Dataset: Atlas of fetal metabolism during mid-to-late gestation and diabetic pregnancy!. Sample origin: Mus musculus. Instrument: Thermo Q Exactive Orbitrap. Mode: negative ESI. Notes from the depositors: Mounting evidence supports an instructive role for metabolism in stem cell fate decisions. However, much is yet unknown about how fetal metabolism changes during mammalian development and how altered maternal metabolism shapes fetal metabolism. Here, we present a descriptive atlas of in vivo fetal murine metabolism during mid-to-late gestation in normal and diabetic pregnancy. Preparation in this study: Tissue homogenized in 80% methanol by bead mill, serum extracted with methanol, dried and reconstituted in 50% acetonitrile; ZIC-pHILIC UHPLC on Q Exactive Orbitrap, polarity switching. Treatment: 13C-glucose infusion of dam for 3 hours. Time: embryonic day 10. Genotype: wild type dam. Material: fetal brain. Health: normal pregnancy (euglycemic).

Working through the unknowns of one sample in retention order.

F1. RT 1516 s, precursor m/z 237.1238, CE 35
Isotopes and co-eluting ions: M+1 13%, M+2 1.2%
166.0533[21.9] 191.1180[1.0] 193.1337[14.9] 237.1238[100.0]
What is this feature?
Ion formula probably C12H17N2O3-. This scan alone may not settle the call.

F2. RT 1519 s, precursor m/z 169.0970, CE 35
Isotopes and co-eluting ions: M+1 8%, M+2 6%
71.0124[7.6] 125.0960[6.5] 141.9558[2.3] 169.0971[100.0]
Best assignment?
Ion formula C8H13N2O2-; adduct and structure open. This scan alone may not settle the call.

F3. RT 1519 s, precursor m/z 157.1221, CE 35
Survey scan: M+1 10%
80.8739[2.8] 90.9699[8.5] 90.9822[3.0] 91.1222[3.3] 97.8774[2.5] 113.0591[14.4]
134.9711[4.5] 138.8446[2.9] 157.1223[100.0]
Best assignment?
Ion formula probably C9H17O2-. This scan alone may not settle the call.
